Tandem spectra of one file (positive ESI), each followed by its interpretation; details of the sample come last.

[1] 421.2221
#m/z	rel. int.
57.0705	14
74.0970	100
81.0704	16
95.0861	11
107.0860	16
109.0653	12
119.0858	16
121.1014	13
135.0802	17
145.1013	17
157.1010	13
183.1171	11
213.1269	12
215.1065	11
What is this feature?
Tentative composition C23H33O7+. Confidence 0.80. Elutes at 7.8 min.
Peak assignments: m/z 215.1065 C14H15O2+; m/z 183.1171 C14H15+; m/z 157.1010 C12H13+; m/z 145.1013 C11H13+; m/z 135.0802 C9H11O+; m/z 121.1014 C9H13+; m/z 119.0858 C9H11+; m/z 109.0653 C7H9O+; m/z 107.0860 C8H11+; m/z 95.0861 C7H11+; m/z 81.0704 C6H9+; m/z 57.0705 C4H9+

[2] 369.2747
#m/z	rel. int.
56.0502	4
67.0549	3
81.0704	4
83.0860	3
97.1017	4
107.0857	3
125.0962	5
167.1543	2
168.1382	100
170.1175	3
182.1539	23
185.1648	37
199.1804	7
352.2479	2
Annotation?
Tentative composition C20H37N2O4+. Confidence 0.84. Elutes at 7.5 min.
Peak assignments: m/z 199.1804 C11H23N2O+; m/z 185.1648 C10H21N2O+; m/z 182.1539 C11H20NO+; m/z 168.1382 C10H18NO+; m/z 125.0962 C8H13O+

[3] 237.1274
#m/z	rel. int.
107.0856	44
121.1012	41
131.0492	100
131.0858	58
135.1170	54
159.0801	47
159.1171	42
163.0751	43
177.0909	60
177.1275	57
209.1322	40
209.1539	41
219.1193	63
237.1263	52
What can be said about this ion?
Precursor loses CO to 209.1322, C6H6 to 159.0801. Small ions: 159.1171 C12H15+, 131.0858 C10H11+, 131.0492 C9H7O+. No formula scored well. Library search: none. Elutes at 8.2 min.

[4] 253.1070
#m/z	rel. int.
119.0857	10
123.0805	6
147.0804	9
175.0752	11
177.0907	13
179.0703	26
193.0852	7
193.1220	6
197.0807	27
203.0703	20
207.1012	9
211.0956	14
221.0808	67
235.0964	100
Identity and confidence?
Ion C13H17O5+, likely [M+H]+ of C13H16O5; structure open. Confidence 0.84. Elutes at 8.2 min.
Peak assignments: m/z 235.0964 C13H15O4+; m/z 221.0808 C12H13O4+; m/z 203.0703 C12H11O3+; m/z 197.0807 C10H13O4+; m/z 179.0703 C10H11O3+; m/z 177.0907 C11H13O2+; m/z 175.0752 C11H11O2+; m/z 147.0804 C10H11O+; m/z 123.0805 C8H11O+; m/z 119.0857 C9H11+

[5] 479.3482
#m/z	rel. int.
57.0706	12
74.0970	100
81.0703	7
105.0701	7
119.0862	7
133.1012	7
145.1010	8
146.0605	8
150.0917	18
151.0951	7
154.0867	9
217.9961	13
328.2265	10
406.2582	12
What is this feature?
Tentative composition C27H47N2O5+. Confidence 0.79. Elutes at 7.9 min.
Peak assignments: m/z 154.0867 C8H12NO2+; m/z 150.0917 C9H12NO+; m/z 146.0605 C9H8NO+; m/z 145.1010 C11H13+; m/z 133.1012 C10H13+; m/z 119.0862 C9H11+; m/z 105.0701 C8H9+; m/z 81.0703 C6H9+; m/z 74.0970 C4H12N+; m/z 57.0706 C4H9+

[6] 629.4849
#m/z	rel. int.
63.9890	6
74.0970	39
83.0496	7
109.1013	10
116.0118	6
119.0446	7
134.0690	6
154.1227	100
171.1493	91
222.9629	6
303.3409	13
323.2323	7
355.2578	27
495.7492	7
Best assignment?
Small ions: 171.1493 C9H19N2O+, 154.1227 C9H16NO+, 109.1013 C8H13+, 83.0496 C5H7O+, 74.0970 C4H12N+. No formula scored well. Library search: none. Elutes at 8.2 min.

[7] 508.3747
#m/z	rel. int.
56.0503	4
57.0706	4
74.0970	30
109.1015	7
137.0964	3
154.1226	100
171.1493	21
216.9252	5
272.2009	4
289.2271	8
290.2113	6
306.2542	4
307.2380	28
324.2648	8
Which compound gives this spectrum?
Ion C28H50N3O5+, likely [M+H]+ of C28H49N3O5; structure open. Confidence 0.84. Elutes at 8.2 min.
Peak assignments: m/z 324.2648 C18H34N3O2+; m/z 307.2380 C18H31N2O2+; m/z 306.2542 C18H32N3O+; m/z 290.2113 C18H28NO2+; m/z 171.1493 C9H19N2O+; m/z 154.1226 C9H16NO+; m/z 109.1015 C8H13+; m/z 74.0970 C4H12N+

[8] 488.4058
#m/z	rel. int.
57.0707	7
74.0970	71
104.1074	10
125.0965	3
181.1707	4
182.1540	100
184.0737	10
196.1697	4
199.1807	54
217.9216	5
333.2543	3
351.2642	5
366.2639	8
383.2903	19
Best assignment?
Small ions: 104.1074 C5H14NO+, 74.0970 C4H12N+. Tentative formulas, best first: C26H54N3O5+, score 0.47. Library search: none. Elutes at 8.1 min.

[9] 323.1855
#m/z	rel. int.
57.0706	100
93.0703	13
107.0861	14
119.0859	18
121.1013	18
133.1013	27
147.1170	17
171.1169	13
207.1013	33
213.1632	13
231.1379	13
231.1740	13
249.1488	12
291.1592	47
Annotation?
Tentative composition C18H27O5+. Confidence 0.87. Elutes at 8.5 min.
Peak assignments: m/z 291.1592 C17H23O4+; m/z 249.1488 C15H21O3+; m/z 231.1379 C15H19O2+; m/z 207.1013 C12H15O3+; m/z 171.1169 C13H15+; m/z 147.1170 C11H15+; m/z 133.1013 C10H13+; m/z 121.1013 C9H13+; m/z 119.0859 C9H11+; m/z 107.0861 C8H11+; m/z 93.0703 C7H9+; m/z 57.0706 C4H9+

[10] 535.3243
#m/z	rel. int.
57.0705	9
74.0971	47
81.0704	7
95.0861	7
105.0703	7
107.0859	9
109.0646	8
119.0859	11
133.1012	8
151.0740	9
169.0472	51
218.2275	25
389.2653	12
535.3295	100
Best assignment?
Small ions: 133.1012 C10H13+, 119.0859 C9H11+, 107.0859 C8H11+, 105.0703 C8H9+, 95.0861 C7H11+, 81.0704 C6H9+, 74.0971 C4H12N+, 57.0705 C4H9+. No formula scored well. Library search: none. Elutes at 8.1 min.

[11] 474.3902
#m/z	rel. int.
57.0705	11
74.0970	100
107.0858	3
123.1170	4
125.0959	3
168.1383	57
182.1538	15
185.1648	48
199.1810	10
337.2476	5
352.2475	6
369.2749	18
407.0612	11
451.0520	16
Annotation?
Small ions: 74.0970 C4H12N+, 57.0705 C4H9+. No formula scored well. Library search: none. Elutes at 7.5 min.

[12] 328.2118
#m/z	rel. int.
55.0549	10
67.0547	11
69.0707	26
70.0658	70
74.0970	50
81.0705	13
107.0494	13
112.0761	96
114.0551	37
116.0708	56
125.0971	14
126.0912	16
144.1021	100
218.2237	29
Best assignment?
Tentative composition C17H30NO5+. Confidence 0.84. Elutes at 7.8 min.
Peak assignments: m/z 144.1021 C7H14NO2+; m/z 126.0912 C7H12NO+; m/z 125.0971 C8H13O+; m/z 116.0708 C5H10NO2+; m/z 114.0551 C5H8NO2+; m/z 112.0761 C6H10NO+; m/z 107.0494 C7H7O+; m/z 81.0705 C6H9+; m/z 74.0970 C4H12N+; m/z 70.0658 C4H8N+; m/z 69.0707 C5H9+; m/z 67.0547 C5H7+; m/z 55.0549 C4H7+

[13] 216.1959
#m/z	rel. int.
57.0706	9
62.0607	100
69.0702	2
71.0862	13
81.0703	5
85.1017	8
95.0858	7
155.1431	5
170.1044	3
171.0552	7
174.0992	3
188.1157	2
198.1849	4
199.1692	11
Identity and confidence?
[M+H]+ of C12H25NO2; best candidate, uncertain: NAE 10:0, CCCCCCCCCC(=O)NCCO. Class: Organonitrogen compounds. Confidence 0.66. Elutes at 7.8 min.
Structure candidates for C12H25NO2 [M+H]+, most likely first: NAE 10:0, CCCCCCCCCC(=O)NCCO, p=0.66; 1-(2-hydroxyethylamino)dec-1-en-2-ol, CCCCCCCCC(O)=CNCCO, p=0.03; not listed, p=0.31
Peak assignments: m/z 199.1692 C12H23O2+; m/z 198.1849 C12H24NO+; m/z 155.1431 C10H19O+; m/z 95.0858 C7H11+; m/z 85.1017 C6H13+; m/z 81.0703 C6H9+; m/z 71.0862 C5H11+; m/z 62.0607 C2H8NO+; m/z 57.0706 C4H9+

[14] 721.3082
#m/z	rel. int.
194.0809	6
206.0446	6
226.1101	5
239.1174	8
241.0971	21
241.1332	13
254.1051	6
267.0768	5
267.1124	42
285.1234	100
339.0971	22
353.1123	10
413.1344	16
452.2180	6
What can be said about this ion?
Tentative formulas, best first: C38H49N4O6S2+, score 0.37. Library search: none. Elutes at 7.9 min.

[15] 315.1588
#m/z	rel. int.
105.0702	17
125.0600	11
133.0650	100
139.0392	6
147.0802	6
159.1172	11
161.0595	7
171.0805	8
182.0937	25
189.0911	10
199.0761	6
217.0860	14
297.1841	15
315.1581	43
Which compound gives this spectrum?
Ion C19H23O4+, likely [M+H]+ of C19H22O4; structure open. Confidence 0.89. Elutes at 8.4 min.
Peak assignments: m/z 315.1581 precursor; m/z 217.0860 C13H13O3+; m/z 199.0761 C13H11O2+; m/z 189.0911 C12H13O2+; m/z 182.0937 C10H14O3+•; m/z 171.0805 C12H11O+; m/z 161.0595 C10H9O2+; m/z 159.1172 C12H15+; m/z 147.0802 C10H11O+; m/z 139.0392 C7H7O3+; m/z 133.0650 C9H9O+; m/z 125.0600 C7H9O2+; m/z 105.0702 C8H9+

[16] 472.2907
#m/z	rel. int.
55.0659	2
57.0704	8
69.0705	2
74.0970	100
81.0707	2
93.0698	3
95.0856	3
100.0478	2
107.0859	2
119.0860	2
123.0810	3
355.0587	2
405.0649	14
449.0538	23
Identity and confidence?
Small ions: 74.0970 C4H12N+, 57.0704 C4H9+. Tentative formulas, best first: C24H42NO8+, score 0.66. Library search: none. Elutes at 8.0 min.

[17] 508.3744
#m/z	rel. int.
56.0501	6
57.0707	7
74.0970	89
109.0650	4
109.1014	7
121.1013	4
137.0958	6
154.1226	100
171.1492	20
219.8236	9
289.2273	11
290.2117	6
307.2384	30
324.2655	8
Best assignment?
Ion C28H50N3O5+, likely [M+H]+ of C28H49N3O5; structure open. Confidence 0.81. Elutes at 7.5 min.
Peak assignments: m/z 324.2655 C18H34N3O2+; m/z 307.2384 C18H31N2O2+; m/z 290.2117 C18H28NO2+; m/z 289.2273 C18H29N2O+; m/z 171.1492 C9H19N2O+; m/z 154.1226 C9H16NO+; m/z 137.0958 C9H13O+; m/z 121.1013 C9H13+; m/z 109.1014 C8H13+; m/z 109.0650 C7H9O+; m/z 74.0970 C4H12N+; m/z 57.0707 C4H9+; m/z 56.0501 C3H6N+

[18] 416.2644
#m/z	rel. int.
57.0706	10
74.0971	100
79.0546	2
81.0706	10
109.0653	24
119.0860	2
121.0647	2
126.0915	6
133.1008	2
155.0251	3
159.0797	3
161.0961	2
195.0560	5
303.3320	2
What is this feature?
Tentative composition C21H38NO7+. Confidence 0.64. Elutes at 8.3 min.
Peak assignments: m/z 126.0915 C7H12NO+; m/z 109.0653 C7H9O+; m/z 81.0706 C6H9+; m/z 74.0971 C4H12N+; m/z 57.0706 C4H9+

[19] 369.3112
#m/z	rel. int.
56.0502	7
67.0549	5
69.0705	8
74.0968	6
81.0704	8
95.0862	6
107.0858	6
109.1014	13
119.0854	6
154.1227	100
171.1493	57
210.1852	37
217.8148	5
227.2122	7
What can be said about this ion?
Ion C21H41N2O3+, likely [M+H]+ of C21H40N2O3; structure open. Confidence 0.81. Elutes at 7.7 min.
Peak assignments: m/z 227.2122 C13H27N2O+; m/z 210.1852 C13H24NO+; m/z 171.1493 C9H19N2O+; m/z 154.1227 C9H16NO+; m/z 119.0854 C9H11+; m/z 109.1014 C8H13+; m/z 107.0858 C8H11+; m/z 95.0862 C7H11+; m/z 81.0704 C6H9+; m/z 74.0968 C4H12N+; m/z 69.0705 C5H9+; m/z 67.0549 C5H7+; m/z 56.0502 C3H6N+

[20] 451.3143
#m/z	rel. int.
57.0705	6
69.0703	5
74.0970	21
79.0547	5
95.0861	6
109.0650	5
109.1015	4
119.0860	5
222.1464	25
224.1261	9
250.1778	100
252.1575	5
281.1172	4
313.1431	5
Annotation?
Small ions: 109.0650 C7H9O+, 95.0861 C7H11+, 74.0970 C4H12N+, 57.0705 C4H9+. No formula scored well. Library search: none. Elutes at 8.3 min.

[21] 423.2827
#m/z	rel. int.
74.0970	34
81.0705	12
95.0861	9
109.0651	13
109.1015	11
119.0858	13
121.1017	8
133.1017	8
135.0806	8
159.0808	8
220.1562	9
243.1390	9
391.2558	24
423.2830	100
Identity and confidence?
Small ions: 135.0806 C9H11O+, 133.1017 C10H13+, 121.1017 C9H13+, 119.0858 C9H11+, 109.1015 C8H13+, 109.0651 C7H9O+, 95.0861 C7H11+, 81.0705 C6H9+, 74.0970 C4H12N+. No formula scored well. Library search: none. Elutes at 7.6 min.

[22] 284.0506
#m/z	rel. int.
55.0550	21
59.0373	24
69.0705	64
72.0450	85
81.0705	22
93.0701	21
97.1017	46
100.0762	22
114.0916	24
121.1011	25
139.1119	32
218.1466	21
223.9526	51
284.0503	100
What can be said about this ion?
Small ions: 81.0705 C6H9+, 72.0450 C3H6NO+, 69.0705 C5H9+. No formula scored well. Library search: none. Elutes at 7.9 min.

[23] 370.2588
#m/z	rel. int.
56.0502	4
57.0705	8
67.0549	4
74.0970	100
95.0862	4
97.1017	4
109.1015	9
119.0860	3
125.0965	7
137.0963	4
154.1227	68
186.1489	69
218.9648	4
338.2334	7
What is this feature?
Ion C20H36NO5+, likely [M+H]+ of C20H35NO5; structure open. Confidence 0.86. Elutes at 8.5 min.
Peak assignments: m/z 338.2334 C19H32NO4+; m/z 186.1489 C10H20NO2+; m/z 154.1227 C9H16NO+; m/z 125.0965 C8H13O+; m/z 109.1015 C8H13+; m/z 97.1017 C7H13+; m/z 74.0970 C4H12N+; m/z 57.0705 C4H9+

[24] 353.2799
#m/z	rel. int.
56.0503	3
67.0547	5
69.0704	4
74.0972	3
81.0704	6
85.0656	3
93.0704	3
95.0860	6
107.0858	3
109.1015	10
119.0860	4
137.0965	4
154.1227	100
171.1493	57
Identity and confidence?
Ion C20H37N2O3+, likely [M+H]+ of C20H36N2O3; structure open. Confidence 0.84. Elutes at 8.5 min.
Peak assignments: m/z 171.1493 C9H19N2O+; m/z 154.1227 C9H16NO+; m/z 137.0965 C9H13O+; m/z 119.0860 C9H11+; m/z 109.1015 C8H13+; m/z 95.0860 C7H11+; m/z 81.0704 C6H9+; m/z 69.0704 C5H9+; m/z 67.0547 C5H7+

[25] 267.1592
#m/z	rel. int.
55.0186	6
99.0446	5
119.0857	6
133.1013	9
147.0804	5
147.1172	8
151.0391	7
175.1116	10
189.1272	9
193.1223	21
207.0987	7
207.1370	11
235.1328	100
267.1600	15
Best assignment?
Ion C15H23O4+, likely [M+H]+ of C15H22O4; structure open. Confidence 0.87. Elutes at 8.4 min.
Peak assignments: m/z 267.1600 precursor; m/z 235.1328 C14H19O3+; m/z 193.1223 C12H17O2+; m/z 189.1272 C13H17O+; m/z 175.1116 C12H15O+; m/z 151.0391 C8H7O3+; m/z 147.1172 C11H15+; m/z 147.0804 C10H11O+; m/z 133.1013 C10H13+; m/z 119.0857 C9H11+; m/z 99.0446 C5H7O2+; m/z 55.0186 C3H3O+

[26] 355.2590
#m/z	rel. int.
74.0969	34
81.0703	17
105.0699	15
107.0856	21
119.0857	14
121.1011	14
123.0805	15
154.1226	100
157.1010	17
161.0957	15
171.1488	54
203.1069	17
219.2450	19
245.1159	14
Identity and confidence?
Small ions: 154.1226 C9H16NO+, 123.0805 C8H11O+, 121.1011 C9H13+, 119.0857 C9H11+, 107.0856 C8H11+, 105.0699 C8H9+, 81.0703 C6H9+, 74.0969 C4H12N+. No formula scored well. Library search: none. Elutes at 8.2 min.

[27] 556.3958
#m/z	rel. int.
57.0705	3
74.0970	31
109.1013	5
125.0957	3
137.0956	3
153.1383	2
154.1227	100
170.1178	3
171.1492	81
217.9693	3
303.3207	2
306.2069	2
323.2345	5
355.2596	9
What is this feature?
Small ions: 171.1492 C9H19N2O+, 154.1227 C9H16NO+, 109.1013 C8H13+, 74.0970 C4H12N+. Tentative formulas, best first: C29H54N3O7+, score 0.46. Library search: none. Elutes at 8.2 min.

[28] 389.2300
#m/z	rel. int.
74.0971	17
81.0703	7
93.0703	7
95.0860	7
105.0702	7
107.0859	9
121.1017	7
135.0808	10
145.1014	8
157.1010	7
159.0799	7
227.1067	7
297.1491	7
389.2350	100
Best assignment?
Small ions: 145.1014 C11H13+, 135.0808 C9H11O+, 121.1017 C9H13+, 107.0859 C8H11+, 105.0702 C8H9+, 95.0860 C7H11+, 93.0703 C7H9+, 81.0703 C6H9+, 74.0971 C4H12N+. No formula scored well. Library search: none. Elutes at 8.3 min.

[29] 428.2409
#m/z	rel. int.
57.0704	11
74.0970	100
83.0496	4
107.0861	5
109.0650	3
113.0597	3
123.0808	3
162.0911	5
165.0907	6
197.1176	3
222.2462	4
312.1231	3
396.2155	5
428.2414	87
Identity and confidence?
Ion C23H35NNaO5+, likely [M+Na]+ of C23H35NO5; structure open. Another ion of the same compound would help confirm this. Confidence 0.77. Elutes at 7.9 min.
Peak assignments: m/z 428.2414 precursor; m/z 396.2155 C22H31NNaO4+; m/z 165.0907 C10H13O2+; m/z 162.0911 C10H12NO+; m/z 107.0861 C8H11+; m/z 83.0496 C5H7O+; m/z 74.0970 C4H12N+; m/z 57.0704 C4H9+

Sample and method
Source given for the study: environmental samples
MS platform: Q Exactive HF
Preparation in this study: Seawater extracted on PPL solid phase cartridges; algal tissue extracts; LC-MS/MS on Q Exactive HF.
This injection: water position: Benthos; setting: kelp forest site 1; material: seawater dissolved organic matter; extract: PPL solid phase extraction
Title: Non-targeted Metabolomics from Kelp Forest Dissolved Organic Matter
